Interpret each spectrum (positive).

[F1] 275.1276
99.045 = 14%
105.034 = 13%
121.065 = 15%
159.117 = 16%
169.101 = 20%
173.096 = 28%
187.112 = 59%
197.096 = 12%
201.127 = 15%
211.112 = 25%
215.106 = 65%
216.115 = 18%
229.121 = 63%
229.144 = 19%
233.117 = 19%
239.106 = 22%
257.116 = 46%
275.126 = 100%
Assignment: Precursor loses 2 H2O to 239.106, C2H2O to 233.117, C2H4O2 to 215.106, CH2O2 + H2O to 211.112. Low-mass fragments fit 121.065 C8H9O+, 99.045 C5H7O2+. No confident formula. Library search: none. RT 5.3 min.

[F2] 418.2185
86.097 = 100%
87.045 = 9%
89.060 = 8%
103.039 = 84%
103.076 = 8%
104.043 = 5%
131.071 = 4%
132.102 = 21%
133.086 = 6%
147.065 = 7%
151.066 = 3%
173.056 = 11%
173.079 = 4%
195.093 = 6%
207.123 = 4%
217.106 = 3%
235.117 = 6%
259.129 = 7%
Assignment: Low-mass fragments fit 173.056 C6H9N2O4+, 133.086 C6H13O3+, 132.102 C6H14NO2+, 103.076 C5H11O2+, 103.039 C4H7O3+, 89.060 C4H9O2+, 87.045 C4H7O2+, 86.097 C5H12N+. Commonly read as 86.097 (leucine or isoleucine immonium), though other structures fit. Formula candidates: C18H32N3O8+, score 0.40. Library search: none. RT 5.3 min.

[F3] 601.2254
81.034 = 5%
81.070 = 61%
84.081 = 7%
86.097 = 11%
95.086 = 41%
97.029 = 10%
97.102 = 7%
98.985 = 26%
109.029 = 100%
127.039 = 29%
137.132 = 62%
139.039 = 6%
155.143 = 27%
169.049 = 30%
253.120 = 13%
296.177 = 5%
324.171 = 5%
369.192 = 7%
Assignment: Low-mass fragments fit 139.039 C7H7O3+, 137.132 C10H17+, 127.039 C6H7O3+, 109.029 C6H5O2+, 97.102 C7H13+, 97.029 C5H5O2+, 95.086 C7H11+, 86.097 C5H12N+, 84.081 C5H10N+, 81.070 C6H9+. No confident formula. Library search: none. RT 5.3 min.

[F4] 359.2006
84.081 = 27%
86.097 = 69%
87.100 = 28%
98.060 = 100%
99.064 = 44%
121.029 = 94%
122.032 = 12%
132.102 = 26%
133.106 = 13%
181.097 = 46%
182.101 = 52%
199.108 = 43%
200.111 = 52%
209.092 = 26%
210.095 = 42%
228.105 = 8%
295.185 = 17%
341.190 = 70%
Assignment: Ion formula C16H28N3O6+; adduct and structure open. What was isolated is the M+1 isotope of that ion. (p = 0.96). RT 5.3 min.

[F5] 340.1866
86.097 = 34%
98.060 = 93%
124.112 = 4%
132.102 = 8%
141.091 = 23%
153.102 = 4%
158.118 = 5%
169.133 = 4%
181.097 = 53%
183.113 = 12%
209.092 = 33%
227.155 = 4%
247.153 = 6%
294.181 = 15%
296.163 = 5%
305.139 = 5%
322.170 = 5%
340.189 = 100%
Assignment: Tentative composition C16H26N3O5+. (p = 0.83). RT 5.3 min.
Peaks: 340.189 C16H26N3O5+ precursor; 227.155 C15H19N2+; 209.092 C10H13N2O3+; 183.113 C9H15N2O2+; 181.097 C9H13N2O2+; 169.133 C9H17N2O+; 158.118 C8H16NO2+; 153.102 C8H13N2O+; 141.091 C8H13O2+; 132.102 C6H14NO2+; 124.112 C8H14N+; 98.060 C5H8NO+; 86.097 C5H12N+

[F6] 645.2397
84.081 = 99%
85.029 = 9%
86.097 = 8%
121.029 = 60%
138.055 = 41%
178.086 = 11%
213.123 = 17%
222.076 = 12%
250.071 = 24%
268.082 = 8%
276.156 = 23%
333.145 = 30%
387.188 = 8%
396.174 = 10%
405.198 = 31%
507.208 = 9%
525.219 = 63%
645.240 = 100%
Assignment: Low-mass fragments fit 138.055 C7H8NO2+, 86.097 C5H12N+, 85.029 C4H5O2+, 84.081 C5H10N+. Commonly read as 84.081 (lysine or pipecolate immonium), though other structures fit. No confident formula. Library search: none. RT 5.3 min.

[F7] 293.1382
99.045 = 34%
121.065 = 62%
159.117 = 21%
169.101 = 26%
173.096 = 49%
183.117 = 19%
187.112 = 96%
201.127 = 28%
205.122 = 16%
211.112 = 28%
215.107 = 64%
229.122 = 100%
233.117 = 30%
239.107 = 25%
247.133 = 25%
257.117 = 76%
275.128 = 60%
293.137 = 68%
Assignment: Precursor loses H2O to 275.128, 3 H2O to 239.107, C2H4O2 to 233.117, CH2O2 + H2O to 229.122. Low-mass fragments fit 169.101 C13H13+, 159.117 C12H15+, 121.065 C8H9O+, 99.045 C5H7O2+. No confident formula. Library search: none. RT 5.3 min.

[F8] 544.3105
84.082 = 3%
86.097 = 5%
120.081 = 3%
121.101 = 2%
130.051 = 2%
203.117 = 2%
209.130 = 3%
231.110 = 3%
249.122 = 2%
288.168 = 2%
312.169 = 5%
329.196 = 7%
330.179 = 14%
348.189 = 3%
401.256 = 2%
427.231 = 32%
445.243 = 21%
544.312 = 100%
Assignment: C26H43N5NaO6+; most likely C26H43N5O6 as [M+Na]+. No structure assigned. (p = 0.71). RT 5.4 min.
Peaks: 544.312 C26H43N5NaO6+ precursor; 445.243 C21H34N4NaO5+ loss of C5H9NO; 427.231 C21H32N4NaO4+; 312.169 C16H23N3NaO2+; 249.122 C11H18N2NaO3+; 130.051 C5H8NO3+; 121.101 C9H13+; 120.081 C8H10N+; 86.097 C5H12N+; 84.082 C5H10N+

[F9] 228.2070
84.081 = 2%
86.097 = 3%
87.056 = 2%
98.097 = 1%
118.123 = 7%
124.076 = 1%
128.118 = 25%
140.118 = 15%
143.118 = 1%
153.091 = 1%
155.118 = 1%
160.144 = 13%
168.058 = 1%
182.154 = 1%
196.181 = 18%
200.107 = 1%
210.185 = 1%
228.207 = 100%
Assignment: Precursor loses CH4O to 196.181, C5H8 to 160.144. Formula candidates: C12H26N3O+, score 0.85. The first would be C12H25N3O as [M+H]+. If C12H26N3O+: main product ions: 196.181 C11H22N3+, 182.154 C11H20NO+, 160.144 C7H18N3O+, 140.118 C7H14N3+, 128.118 C6H14N3+, 118.123 C6H16NO+, 87.056 C3H7N2O+, 86.097 C5H12N+, 84.081 C5H10N+. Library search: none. RT 5.4 min.

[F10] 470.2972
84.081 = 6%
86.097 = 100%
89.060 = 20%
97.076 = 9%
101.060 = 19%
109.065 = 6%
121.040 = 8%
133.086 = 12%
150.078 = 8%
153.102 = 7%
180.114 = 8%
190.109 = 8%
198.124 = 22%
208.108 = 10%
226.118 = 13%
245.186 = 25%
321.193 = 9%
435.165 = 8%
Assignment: Tentative composition C22H40N5O6+. (p = 0.60). RT 5.4 min.
Peaks: 321.193 C16H25N4O3+; 245.186 C12H25N2O3+; 208.108 C10H14N3O2+; 198.124 C9H16N3O2+; 190.109 C9H12N5+; 180.114 C9H14N3O+; 153.102 C8H13N2O+; 150.078 C6H8N5+; 121.040 C6H5N2O+; 109.065 C7H9O+; 101.060 C5H9O2+; 97.076 C5H9N2+; 86.097 C5H12N+; 84.081 C5H10N+

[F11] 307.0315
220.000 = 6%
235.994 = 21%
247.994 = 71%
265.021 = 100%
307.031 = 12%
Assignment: Tentative composition C12H11N4O2S2+. RT 5.4 min.

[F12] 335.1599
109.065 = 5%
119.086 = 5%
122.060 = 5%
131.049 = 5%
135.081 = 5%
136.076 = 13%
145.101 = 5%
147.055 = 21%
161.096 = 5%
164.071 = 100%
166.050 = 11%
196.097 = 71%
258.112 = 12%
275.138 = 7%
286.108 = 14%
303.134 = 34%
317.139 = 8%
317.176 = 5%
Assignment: C17H23N2O5+; most likely C17H22N2O5 as [M+H]+. No structure assigned. (p = 0.81). RT 5.4 min.
Peaks: 303.134 C16H19N2O4+ loss of CH4O; 286.108 C16H16NO4+ loss of CH7NO; 258.112 C15H16NO3+ loss of C2H7NO2; 196.097 C10H14NO3+; 166.050 C8H8NO3+; 164.071 C9H10NO2+; 161.096 C11H13O+; 147.055 C8H7N2O+; 145.101 C11H13+; 136.076 C8H10NO+; 135.081 C9H11O+; 131.049 C9H7O+; 122.060 C7H8NO+; 119.086 C9H11+; 109.065 C7H9O+

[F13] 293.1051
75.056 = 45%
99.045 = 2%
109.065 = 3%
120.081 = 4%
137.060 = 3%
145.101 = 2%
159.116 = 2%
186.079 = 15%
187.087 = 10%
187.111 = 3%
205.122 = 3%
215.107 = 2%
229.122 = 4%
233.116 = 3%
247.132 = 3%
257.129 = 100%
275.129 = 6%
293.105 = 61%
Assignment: C15H18ClN2O2+; most likely C15H17ClN2O2 as [M+H]+. No structure assigned. (p = 0.84). RT 5.5 min.
Peaks: 293.105 C15H18ClN2O2+ precursor; 257.129 C15H17N2O2+ loss of HCl; 187.087 C11H11N2O+; 186.079 C11H10N2O+•; 75.056 C2H7N2O+

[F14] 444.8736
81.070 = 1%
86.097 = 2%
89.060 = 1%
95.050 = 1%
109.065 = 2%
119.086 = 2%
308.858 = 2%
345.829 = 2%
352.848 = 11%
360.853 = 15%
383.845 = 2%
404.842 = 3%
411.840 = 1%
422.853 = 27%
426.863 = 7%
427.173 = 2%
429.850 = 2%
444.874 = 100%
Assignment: Precursor loses H2O to 426.863. Low-mass fragments fit 119.086 C9H11+, 109.065 C7H9O+, 86.097 C5H12N+. No confident formula. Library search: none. RT 5.5 min.

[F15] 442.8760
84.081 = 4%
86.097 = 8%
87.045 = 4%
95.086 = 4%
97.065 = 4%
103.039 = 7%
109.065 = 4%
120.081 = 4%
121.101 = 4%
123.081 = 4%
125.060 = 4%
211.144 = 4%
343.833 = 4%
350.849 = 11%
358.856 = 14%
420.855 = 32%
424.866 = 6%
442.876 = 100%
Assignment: Precursor loses H2O to 424.866. Low-mass fragments fit 125.060 C7H9O2+, 123.081 C8H11O+, 121.101 C9H13+, 120.081 C8H10N+, 109.065 C7H9O+, 103.039 C4H7O3+, 97.065 C6H9O+, 95.086 C7H11+, 87.045 C4H7O2+, 86.097 C5H12N+, 84.081 C5H10N+. Commonly read as 86.097 (leucine or isoleucine immonium), though other structures fit. No confident formula. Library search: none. RT 5.5 min.

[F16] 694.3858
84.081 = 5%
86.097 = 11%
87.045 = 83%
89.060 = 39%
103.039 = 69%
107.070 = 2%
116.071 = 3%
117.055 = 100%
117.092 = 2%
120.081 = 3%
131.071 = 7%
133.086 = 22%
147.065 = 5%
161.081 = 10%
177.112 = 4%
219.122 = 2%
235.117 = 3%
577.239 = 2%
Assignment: Tentatively COC(=O)COCCOCCOCCOCCOCCOCCOCCOCCOCCOCCOCCOCCOCC(=O)O (C29H56O17, [M+NH4]+). Class: Carboxylic acids and derivatives. (p = 0.61). RT 5.5 min.
Peaks: 177.112 C8H17O4+; 161.081 C7H13O4+; 147.065 C6H11O4+; 133.086 C6H13O3+; 131.071 C6H11O3+; 117.055 C5H9O3+; 103.039 C4H7O3+; 89.060 C4H9O2+; 87.045 C4H7O2+
Chance of each structure for C29H56O17 [M+NH4]+: COC(=O)COCCOCCOCCOCCOCCOCCOCCOCCOCCOCCOCCOCCOCC(=O)O, p=0.61; other, p=0.39

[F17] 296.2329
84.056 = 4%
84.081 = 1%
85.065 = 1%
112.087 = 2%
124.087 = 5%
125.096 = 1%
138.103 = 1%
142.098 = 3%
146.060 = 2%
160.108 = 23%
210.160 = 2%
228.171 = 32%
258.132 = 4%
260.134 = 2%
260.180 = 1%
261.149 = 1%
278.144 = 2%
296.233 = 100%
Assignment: C16H30N3O2+; most likely C16H29N3O2 as [M+H]+. No structure assigned. A better scan would help confirm this. (p = 0.72). RT 5.5 min.
Peaks: 296.233 C16H30N3O2+ precursor; 228.171 C11H22N3O2+ loss of C5H8; 210.160 C11H20N3O+ loss of C5H10O; 160.108 C6H14N3O2+; 146.060 C9H8NO+; 142.098 C6H12N3O+; 138.103 C7H12N3+; 124.087 C6H10N3+; 112.087 C5H10N3+; 84.056 C3H6N3+

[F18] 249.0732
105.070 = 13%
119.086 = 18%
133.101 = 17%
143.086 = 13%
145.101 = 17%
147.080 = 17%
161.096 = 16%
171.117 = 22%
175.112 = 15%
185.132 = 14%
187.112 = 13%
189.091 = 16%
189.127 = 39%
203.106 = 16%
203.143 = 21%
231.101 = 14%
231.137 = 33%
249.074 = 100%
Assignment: Tentative composition C11H14NaO5+. The call may need more than this one scan. RT 5.6 min.

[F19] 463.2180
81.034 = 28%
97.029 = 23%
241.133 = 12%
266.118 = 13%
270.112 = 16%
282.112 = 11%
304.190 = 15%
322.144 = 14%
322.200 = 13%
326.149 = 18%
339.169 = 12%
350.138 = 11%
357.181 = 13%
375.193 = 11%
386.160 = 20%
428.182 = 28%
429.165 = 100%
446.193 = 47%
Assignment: Precursor loses NH3 to 446.193, H2O + NH3 to 428.182. Formula candidates: C22H31N4O7+, score 0.50. If C22H31N4O7+: main product ions: 446.193 C22H28N3O7+, 428.182 C22H26N3O6+, 375.193 C20H27N2O5+, 357.181 C20H25N2O4+, 322.144 C20H20NO3+, 266.118 C17H16NO2+, 97.029 C5H5O2+, 81.034 C5H5O+. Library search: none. RT 5.6 min.

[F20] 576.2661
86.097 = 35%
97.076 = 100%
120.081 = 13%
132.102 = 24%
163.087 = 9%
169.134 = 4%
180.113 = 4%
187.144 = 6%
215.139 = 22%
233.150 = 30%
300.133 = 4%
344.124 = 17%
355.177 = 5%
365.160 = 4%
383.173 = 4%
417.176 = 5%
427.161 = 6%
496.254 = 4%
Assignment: Low-mass fragments fit 132.102 C6H14NO2+, 120.081 C8H10N+, 97.076 C5H9N2+, 86.097 C5H12N+. Commonly read as 86.097 (leucine or isoleucine immonium), though other structures fit. Formula candidates: C27H38N5O9+, score 0.09. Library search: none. RT 5.6 min.

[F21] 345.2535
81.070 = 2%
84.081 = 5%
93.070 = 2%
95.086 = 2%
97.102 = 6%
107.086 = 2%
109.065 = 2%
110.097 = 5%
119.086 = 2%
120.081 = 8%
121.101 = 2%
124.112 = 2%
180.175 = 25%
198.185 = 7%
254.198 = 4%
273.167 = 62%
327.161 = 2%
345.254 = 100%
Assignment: Low-mass fragments fit 120.081 C8H10N+, 110.097 C7H12N+, 97.102 C7H13+, 84.081 C5H10N+. No confident formula. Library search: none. RT 5.6 min.

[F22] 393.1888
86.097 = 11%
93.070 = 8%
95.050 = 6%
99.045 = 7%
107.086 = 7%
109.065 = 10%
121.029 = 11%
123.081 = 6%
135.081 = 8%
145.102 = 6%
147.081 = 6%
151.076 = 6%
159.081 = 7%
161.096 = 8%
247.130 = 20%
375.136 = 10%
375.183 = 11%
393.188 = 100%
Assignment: Low-mass fragments fit 145.102 C11H13+, 135.081 C9H11O+, 123.081 C8H11O+, 109.065 C7H9O+, 107.086 C8H11+, 99.045 C5H7O2+, 95.050 C6H7O+, 93.070 C7H9+, 86.097 C5H12N+. Commonly read as 86.097 (leucine or isoleucine immonium), though other structures fit. No confident formula. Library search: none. RT 5.6 min.

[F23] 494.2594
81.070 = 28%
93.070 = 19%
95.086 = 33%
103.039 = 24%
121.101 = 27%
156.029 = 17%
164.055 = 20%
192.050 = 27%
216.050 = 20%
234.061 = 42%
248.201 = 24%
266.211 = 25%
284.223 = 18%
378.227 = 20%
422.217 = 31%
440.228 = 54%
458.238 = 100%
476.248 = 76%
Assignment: Tentative composition C22H40NO11+. (p = 0.53). RT 5.7 min.
Peaks: 458.238 C22H36NO9+ loss of 2 H2O; 440.228 C22H34NO8+ loss of 3 H2O; 422.217 C22H32NO7+ loss of H8O4; 378.227 C21H32NO5+; 284.223 C16H30NO3+; 266.211 C16H28NO2+; 248.201 C16H26NO+; 234.061 C8H12NO7+; 216.050 C8H10NO6+; 192.050 C6H10NO6+; 164.055 C5H10NO5+; 156.029 C6H6NO4+; 121.101 C9H13+; 103.039 C4H7O3+; 95.086 C7H11+; 93.070 C7H9+; 81.070 C6H9+

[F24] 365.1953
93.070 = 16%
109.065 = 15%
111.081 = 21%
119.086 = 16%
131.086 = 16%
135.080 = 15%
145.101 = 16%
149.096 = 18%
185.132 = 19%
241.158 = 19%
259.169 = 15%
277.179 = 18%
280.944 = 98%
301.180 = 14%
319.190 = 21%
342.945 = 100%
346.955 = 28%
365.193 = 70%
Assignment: Ion formula C20H29O6+; adduct and structure open. (p = 0.94). RT 5.7 min.
Peaks: 365.193 C20H29O6+ precursor; 319.190 C19H27O4+ loss of CH2O2; 301.180 C19H25O3+ loss of CH2O2 + H2O; 259.169 C17H23O2+; 185.132 C14H17+; 149.096 C10H13O+; 145.101 C11H13+; 135.080 C9H11O+; 131.086 C10H11+; 119.086 C9H11+; 111.081 C7H11O+; 109.065 C7H9O+; 93.070 C7H9+

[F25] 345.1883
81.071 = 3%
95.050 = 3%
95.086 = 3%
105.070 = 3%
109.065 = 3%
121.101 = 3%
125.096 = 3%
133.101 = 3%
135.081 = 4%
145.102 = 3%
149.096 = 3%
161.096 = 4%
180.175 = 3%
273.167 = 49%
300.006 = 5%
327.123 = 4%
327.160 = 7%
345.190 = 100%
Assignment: Low-mass fragments fit 149.096 C10H13O+, 145.102 C11H13+, 135.081 C9H11O+, 133.101 C10H13+, 125.096 C8H13O+, 121.101 C9H13+, 109.065 C7H9O+, 105.070 C8H9+, 95.086 C7H11+, 95.050 C6H7O+, 81.071 C6H9+. No confident formula. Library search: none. RT 5.7 min.

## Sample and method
Source given for the study: environmental samples
Instrument: Q Exactive
Preparation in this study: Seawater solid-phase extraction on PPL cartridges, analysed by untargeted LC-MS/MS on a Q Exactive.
Extract: PPL solid-phase extraction
Material: coastal sea water DOM
Project: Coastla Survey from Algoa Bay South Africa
